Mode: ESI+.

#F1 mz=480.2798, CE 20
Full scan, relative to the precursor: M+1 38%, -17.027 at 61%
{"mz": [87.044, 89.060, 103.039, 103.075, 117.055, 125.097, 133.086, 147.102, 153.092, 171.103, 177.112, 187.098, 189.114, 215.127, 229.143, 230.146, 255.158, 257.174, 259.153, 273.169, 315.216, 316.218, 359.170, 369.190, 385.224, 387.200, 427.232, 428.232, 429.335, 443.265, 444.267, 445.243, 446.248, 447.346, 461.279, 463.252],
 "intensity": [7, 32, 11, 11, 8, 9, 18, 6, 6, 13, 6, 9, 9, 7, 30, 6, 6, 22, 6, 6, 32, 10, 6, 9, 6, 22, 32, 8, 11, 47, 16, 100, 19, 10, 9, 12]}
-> Ion formula probably C22H42NO10+. This spectrum alone may not be enough to confirm it. Estimated probability 0.54. Elutes at 2.3 min.
Assigned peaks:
- 87.044: C4H7O2+
- 89.060: C4H9O2+
- 103.039: C4H7O3+
- 103.075: C5H11O2+
- 117.055: C5H9O3+
- 125.097: C8H13O+
- 133.086: C6H13O3+
- 147.102: C7H15O3+
- 153.092: C9H13O2+
- 171.103: C9H15O3+
- 177.112: C8H17O4+
- 187.098: C9H15O4+
- 189.114: C9H17O4+
- 215.127: C11H19O4+
- 229.143: C12H21O4+
- 255.158: C14H23O4+
- 257.174: C14H25O4+
- 259.153: C13H23O5+
- 273.169: C14H25O5+
- 315.216: C17H31O5+
- 369.190: C19H29O7+
- 385.224: C20H33O7+
- 387.200: C19H31O8+
- 427.232: C22H35O8+
- 428.232: C21H34NO8+
- 445.243: C22H37O9+
- 463.252: C22H39O10+

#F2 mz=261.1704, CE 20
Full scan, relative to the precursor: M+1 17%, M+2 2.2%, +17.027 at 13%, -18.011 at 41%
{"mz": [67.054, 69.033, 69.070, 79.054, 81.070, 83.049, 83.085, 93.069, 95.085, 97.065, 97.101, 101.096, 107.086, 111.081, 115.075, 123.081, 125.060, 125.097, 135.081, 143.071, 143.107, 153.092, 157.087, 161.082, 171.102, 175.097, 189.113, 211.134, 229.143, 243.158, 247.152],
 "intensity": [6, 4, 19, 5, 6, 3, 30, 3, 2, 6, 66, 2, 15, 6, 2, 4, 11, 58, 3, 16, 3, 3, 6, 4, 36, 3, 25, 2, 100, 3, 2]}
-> C13H25O5+; most likely C13H24O5 as [M+H]+. No structure assigned. Estimated probability 0.90. Elutes at 2.4 min.
Ranked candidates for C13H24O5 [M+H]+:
- 0.19 9-(4-hydroxybutoxy)-9-oxononanoic acid, O=C(O)CCCCCCCC(=O)OCCCCO
- 0.11 COCCCOC(=O)CCCCCCCC(=O)O (in silico)
- 0.04 9-(3-hydroxybutoxy)-9-oxononanoic acid, CC(O)CCOC(=O)CCCCCCCC(=O)O
- 0.66 not listed
Assigned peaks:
- 67.054: C5H7+
- 69.033: C4H5O+
- 69.070: C5H9+
- 79.054: C6H7+
- 81.070: C6H9+
- 83.085: C6H11+
- 97.065: C6H9O+
- 97.101: C7H13+
- 107.086: C8H11+
- 111.081: C7H11O+
- 123.081: C8H11O+
- 125.060: C7H9O2+
- 125.097: C8H13O+
- 143.071: C7H11O3+
- 157.087: C8H13O3+
- 171.102: C9H15O3+
- 189.113: C9H17O4+
- 229.143: C12H21O4+

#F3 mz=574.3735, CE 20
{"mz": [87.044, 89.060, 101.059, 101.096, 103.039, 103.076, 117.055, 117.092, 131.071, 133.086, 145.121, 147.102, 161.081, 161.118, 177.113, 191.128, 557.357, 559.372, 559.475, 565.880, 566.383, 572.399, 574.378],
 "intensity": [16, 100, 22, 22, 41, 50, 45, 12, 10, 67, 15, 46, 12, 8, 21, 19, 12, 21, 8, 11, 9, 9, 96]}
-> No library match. Tentative formulas, best first: C33H52NO7+ (score 0.37, explains 82%). Fragments with one fitting formula: 89.060 C4H9O2+, 87.044 C4H7O2+. Elutes at 2.4 min.

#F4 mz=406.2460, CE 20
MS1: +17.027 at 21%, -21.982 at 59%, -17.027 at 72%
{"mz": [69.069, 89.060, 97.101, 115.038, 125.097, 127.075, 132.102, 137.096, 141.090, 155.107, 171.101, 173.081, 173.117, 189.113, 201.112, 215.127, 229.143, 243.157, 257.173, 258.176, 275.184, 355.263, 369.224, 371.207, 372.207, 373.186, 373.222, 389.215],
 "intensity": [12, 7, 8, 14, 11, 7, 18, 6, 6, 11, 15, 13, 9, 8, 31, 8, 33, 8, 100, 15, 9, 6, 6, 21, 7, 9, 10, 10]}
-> Ion formula probably C19H36NO8+. Estimated probability 0.59. Elutes at 2.4 min.
Ranked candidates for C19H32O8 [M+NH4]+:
- 0.20 CC(C)(COC(=O)CCCCCCCC(=O)O)COC(=O)CCCC(=O)O (in silico)
- 0.80 not listed
Assigned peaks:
- 69.069: C5H9+
- 89.060: C4H9O2+
- 97.101: C7H13+
- 115.038: C5H7O3+
- 125.097: C8H13O+
- 127.075: C7H11O2+
- 137.096: C9H13O+
- 141.090: C8H13O2+
- 155.107: C9H15O2+
- 171.101: C9H15O3+
- 173.081: C8H13O4+
- 173.117: C9H17O3+
- 189.113: C9H17O4+
- 201.112: C10H17O4+
- 215.127: C11H19O4+
- 229.143: C12H21O4+
- 243.157: C13H23O4+
- 257.173: C14H25O4+
- 275.184: C14H27O5+
- 371.207: C19H31O7+
- 372.207: C18H30NO7+
- 389.215: C19H33O8+

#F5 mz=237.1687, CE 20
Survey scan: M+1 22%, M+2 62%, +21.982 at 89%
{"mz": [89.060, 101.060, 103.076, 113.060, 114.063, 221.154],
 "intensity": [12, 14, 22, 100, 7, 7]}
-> Ion formula probably C11H25O5+. Estimated probability 0.53. Elutes at 2.3 min.
Assigned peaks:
- 89.060: C4H9O2+
- 101.060: C5H9O2+
- 103.076: C5H11O2+
- 113.060: C6H9O2+

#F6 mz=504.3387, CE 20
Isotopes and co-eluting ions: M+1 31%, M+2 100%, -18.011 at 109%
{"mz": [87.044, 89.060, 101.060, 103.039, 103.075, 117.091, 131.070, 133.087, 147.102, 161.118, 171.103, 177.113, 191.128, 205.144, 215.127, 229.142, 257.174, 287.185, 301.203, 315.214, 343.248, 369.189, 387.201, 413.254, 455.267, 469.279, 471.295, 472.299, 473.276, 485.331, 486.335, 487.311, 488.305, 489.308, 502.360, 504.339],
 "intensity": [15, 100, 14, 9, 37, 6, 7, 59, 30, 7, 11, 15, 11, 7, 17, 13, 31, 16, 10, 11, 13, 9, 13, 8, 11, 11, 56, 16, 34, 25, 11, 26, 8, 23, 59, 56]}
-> Ion formula probably C22H50NO11+. This spectrum alone may not be enough to confirm it. Estimated probability 0.72. Elutes at 2.3 min.
Assigned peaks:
- 87.044: C4H7O2+
- 89.060: C4H9O2+
- 101.060: C5H9O2+
- 103.039: C4H7O3+
- 103.075: C5H11O2+
- 117.091: C6H13O2+
- 131.070: C6H11O3+
- 133.087: C6H13O3+
- 147.102: C7H15O3+
- 161.118: C8H17O3+
- 171.103: C9H15O3+
- 177.113: C8H17O4+
- 191.128: C9H19O4+
- 205.144: C10H21O4+
- 215.127: C11H19O4+
- 229.142: C12H21O4+
- 257.174: C14H25O4+
- 343.248: C19H35O5+
- 487.311: C22H47O11+
- 488.305: C21H46NO11+
- 504.339: C22H50NO11+ (precursor)

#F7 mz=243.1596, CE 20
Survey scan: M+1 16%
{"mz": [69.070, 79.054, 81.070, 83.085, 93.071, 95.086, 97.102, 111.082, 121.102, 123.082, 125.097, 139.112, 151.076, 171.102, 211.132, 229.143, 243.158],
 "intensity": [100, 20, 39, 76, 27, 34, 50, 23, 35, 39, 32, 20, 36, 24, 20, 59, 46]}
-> C13H23O4+; most likely C13H22O4 as [M+H]+. No structure assigned. A better scan would help confirm this. Estimated probability 0.71. Elutes at 2.3 min.
Assigned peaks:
- 69.070: C5H9+
- 79.054: C6H7+
- 81.070: C6H9+
- 83.085: C6H11+
- 93.071: C7H9+
- 95.086: C7H11+
- 97.102: C7H13+
- 111.082: C7H11O+
- 121.102: C9H13+
- 123.082: C8H11O+
- 125.097: C8H13O+
- 139.112: C9H15O+
- 171.102: C9H15O3+
- 211.132: C12H19O3+
- 229.143: C12H21O4+
- 243.158: C13H23O4+ (precursor)

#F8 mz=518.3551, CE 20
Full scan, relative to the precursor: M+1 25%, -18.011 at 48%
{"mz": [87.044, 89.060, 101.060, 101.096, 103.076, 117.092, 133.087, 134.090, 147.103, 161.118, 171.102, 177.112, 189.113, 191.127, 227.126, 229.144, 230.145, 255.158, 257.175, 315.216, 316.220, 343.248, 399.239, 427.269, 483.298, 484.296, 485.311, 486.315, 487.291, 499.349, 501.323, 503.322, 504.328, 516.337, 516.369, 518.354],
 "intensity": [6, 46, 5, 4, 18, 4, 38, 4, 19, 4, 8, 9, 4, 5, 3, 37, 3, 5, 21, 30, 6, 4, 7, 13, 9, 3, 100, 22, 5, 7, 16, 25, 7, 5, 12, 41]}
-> Ion formula probably C23H52NO11+. This spectrum alone may not be enough to confirm it. Elutes at 2.2 min.

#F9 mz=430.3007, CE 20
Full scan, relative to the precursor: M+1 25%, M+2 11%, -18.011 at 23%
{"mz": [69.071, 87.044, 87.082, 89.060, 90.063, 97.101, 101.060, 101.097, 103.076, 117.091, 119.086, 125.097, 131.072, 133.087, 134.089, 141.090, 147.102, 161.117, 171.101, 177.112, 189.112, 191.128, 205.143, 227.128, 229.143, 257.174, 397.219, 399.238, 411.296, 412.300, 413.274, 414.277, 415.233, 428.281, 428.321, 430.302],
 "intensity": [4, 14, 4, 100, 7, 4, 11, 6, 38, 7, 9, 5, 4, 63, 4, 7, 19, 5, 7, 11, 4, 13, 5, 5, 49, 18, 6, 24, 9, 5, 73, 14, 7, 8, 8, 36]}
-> C19H44NO9+; most likely C19H40O9 as [M+NH4]+. No structure assigned. Likely class: Organooxygen compounds. Estimated probability 0.89. Elutes at 2.2 min.
Assigned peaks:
- 69.071: C5H9+
- 87.044: C4H7O2+
- 89.060: C4H9O2+
- 101.060: C5H9O2+
- 101.097: C6H13O+
- 103.076: C5H11O2+
- 117.091: C6H13O2+
- 119.086: C9H11+
- 125.097: C8H13O+
- 133.087: C6H13O3+
- 141.090: C8H13O2+
- 147.102: C7H15O3+
- 161.117: C8H17O3+
- 171.101: C9H15O3+
- 177.112: C8H17O4+
- 189.112: C9H17O4+
- 191.128: C9H19O4+
- 205.143: C10H21O4+
- 227.128: C12H19O4+
- 229.143: C12H21O4+
- 413.274: C19H41O9+
- 430.302: C19H44NO9+ (precursor)

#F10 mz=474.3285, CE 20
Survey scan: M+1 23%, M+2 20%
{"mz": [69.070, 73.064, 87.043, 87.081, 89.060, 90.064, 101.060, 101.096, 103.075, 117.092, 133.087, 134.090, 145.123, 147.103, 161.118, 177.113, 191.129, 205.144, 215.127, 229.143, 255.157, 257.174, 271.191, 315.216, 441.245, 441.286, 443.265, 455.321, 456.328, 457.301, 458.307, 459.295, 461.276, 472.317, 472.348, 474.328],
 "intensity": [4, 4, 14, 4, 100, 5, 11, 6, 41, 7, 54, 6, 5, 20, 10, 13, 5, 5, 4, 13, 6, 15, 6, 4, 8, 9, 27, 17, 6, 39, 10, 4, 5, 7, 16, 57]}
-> C21H48NO10+; most likely C21H44O10 as [M+NH4]+. No structure assigned. Likely class: Organooxygen compounds. Estimated probability 0.88. Elutes at 2.2 min.
Assigned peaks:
- 69.070: C5H9+
- 73.064: C4H9O+
- 87.043: C4H7O2+
- 87.081: C5H11O+
- 89.060: C4H9O2+
- 101.060: C5H9O2+
- 101.096: C6H13O+
- 103.075: C5H11O2+
- 117.092: C6H13O2+
- 133.087: C6H13O3+
- 145.123: C8H17O2+
- 147.103: C7H15O3+
- 161.118: C8H17O3+
- 177.113: C8H17O4+
- 191.129: C9H19O4+
- 205.144: C10H21O4+
- 215.127: C11H19O4+
- 229.143: C12H21O4+
- 255.157: C14H23O4+
- 257.174: C14H25O4+
- 457.301: C21H45O10+
- 474.328: C21H48NO10+ (precursor)

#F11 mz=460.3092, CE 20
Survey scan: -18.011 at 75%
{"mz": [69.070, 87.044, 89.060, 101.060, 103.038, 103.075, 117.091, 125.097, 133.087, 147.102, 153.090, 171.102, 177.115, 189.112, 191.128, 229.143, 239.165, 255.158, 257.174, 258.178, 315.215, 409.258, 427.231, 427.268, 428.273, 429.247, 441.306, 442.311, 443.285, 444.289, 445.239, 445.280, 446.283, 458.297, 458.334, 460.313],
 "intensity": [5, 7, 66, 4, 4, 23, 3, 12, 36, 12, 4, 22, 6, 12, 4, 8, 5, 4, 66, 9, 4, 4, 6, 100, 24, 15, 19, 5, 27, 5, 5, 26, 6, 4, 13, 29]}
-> Ion formula probably C20H46NO10+. Much of the strong signal is not assigned to this ion. Elutes at 2.3 min.

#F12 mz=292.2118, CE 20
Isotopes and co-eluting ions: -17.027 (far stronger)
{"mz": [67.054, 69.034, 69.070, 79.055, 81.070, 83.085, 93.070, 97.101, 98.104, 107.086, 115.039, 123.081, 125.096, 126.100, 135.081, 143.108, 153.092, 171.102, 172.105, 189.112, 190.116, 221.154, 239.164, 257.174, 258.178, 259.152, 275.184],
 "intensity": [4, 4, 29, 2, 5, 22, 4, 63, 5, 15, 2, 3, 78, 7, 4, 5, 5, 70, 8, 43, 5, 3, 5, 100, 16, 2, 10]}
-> [M+NH4]+ of C14H26O5; best candidate, uncertain: neopentyl glycol azelate, CC(C)(CO)COC(=O)CCCCCCCC(=O)O. Estimated probability 0.54. Elutes at 2.2 min.
Ranked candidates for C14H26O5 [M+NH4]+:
- 0.54 neopentyl glycol azelate, CC(C)(CO)COC(=O)CCCCCCCC(=O)O
- 0.04 9-(5-hydroxypentoxy)-9-oxononanoic acid, O=C(O)CCCCCCCC(=O)OCCCCCO
- 0.42 not listed
Assigned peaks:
- 67.054: C5H7+
- 69.070: C5H9+
- 81.070: C6H9+
- 83.085: C6H11+
- 97.101: C7H13+
- 107.086: C8H11+
- 125.096: C8H13O+
- 135.081: C9H11O+
- 143.108: C8H15O2+
- 153.092: C9H13O2+
- 189.112: C9H17O4+
- 239.164: C14H23O3+
- 257.174: C14H25O4+
- 275.184: C14H27O5+

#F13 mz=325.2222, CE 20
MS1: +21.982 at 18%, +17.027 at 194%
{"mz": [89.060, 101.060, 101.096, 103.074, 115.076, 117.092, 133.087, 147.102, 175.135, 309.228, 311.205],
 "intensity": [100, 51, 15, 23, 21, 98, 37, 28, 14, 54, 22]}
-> C15H33O7+; most likely C15H32O7 as [M+H]+. No structure assigned. Likely class: Organooxygen compounds. Estimated probability 0.79. Elutes at 2.3 min.
Assigned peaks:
- 89.060: C4H9O2+
- 101.060: C5H9O2+
- 101.096: C6H13O+
- 103.074: C5H11O2+
- 115.076: C6H11O2+
- 117.092: C6H13O2+
- 133.087: C6H13O3+
- 147.102: C7H15O3+
- 175.135: C9H19O3+
- 311.205: C14H31O7+

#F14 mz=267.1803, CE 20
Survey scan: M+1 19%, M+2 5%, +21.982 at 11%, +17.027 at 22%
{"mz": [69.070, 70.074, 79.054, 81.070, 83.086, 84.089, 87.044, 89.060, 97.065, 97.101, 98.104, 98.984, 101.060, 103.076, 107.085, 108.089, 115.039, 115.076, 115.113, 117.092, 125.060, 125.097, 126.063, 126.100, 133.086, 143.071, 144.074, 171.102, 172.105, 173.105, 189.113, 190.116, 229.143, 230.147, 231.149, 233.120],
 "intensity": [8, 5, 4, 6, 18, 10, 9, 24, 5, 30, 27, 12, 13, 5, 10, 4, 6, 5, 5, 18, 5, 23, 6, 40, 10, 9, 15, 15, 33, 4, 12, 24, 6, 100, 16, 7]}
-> Ion formula probably C12H27O6+. A better scan would help confirm this. Much of the strong signal is not assigned to this ion. Elutes at 2.4 min.

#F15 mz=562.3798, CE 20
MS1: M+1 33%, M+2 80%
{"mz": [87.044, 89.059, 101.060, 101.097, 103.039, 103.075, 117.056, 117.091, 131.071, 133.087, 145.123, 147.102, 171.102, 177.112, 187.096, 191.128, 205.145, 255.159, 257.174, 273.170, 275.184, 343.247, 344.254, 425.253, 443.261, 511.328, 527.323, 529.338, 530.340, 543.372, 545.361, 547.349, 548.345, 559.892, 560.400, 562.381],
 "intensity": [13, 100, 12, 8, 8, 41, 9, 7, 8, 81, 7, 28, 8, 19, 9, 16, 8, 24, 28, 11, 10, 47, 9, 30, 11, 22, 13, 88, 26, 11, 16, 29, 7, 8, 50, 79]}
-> C25H56NO12+; most likely C25H52O12 as [M+NH4]+. No structure assigned. Likely class: Organooxygen compounds. A better scan would help confirm this. Estimated probability 0.92. Elutes at 2.3 min.
Ranked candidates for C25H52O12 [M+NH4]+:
- 0.05 CC(C)OCCOCCOCCOCCOCCOCCOCCOCCOCCOCCOCCO
- 0.04 CCOCCOCCOCCOCCOCCOCCOCCOCCOCCOCCOCCOC
- 0.04 CC(COCCOCCOCCOCCOCCO)OCC(C)OCC(C)OCCOCCOCCO (in silico)
- 0.87 not listed
Assigned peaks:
- 87.044: C4H7O2+
- 89.059: C4H9O2+
- 101.060: C5H9O2+
- 101.097: C6H13O+
- 103.039: C4H7O3+
- 103.075: C5H11O2+
- 117.056: C5H9O3+
- 117.091: C6H13O2+
- 131.071: C6H11O3+
- 133.087: C6H13O3+
- 145.123: C8H17O2+
- 147.102: C7H15O3+
- 171.102: C9H15O3+
- 177.112: C8H17O4+
- 187.096: C9H15O4+
- 191.128: C9H19O4+
- 205.145: C10H21O4+
- 255.159: C14H23O4+
- 257.174: C14H25O4+
- 273.170: C14H25O5+
- 275.184: C14H27O5+
- 562.381: C25H56NO12+ (precursor)

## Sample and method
Organism: Homo sapiens
Acquired on: Bruker Impact II QqTOF
Sample metadata: method: HILIC; SeQuant ZIC-pHILIC Column; Bruker Impact II QqTOF; clinical group: compensated NAFLD-related cirrhosis; material: serum; chromatography: HILIC; SeQuant ZIC-pHILIC Column
Dataset: Cirrhosis-related metabolomics study
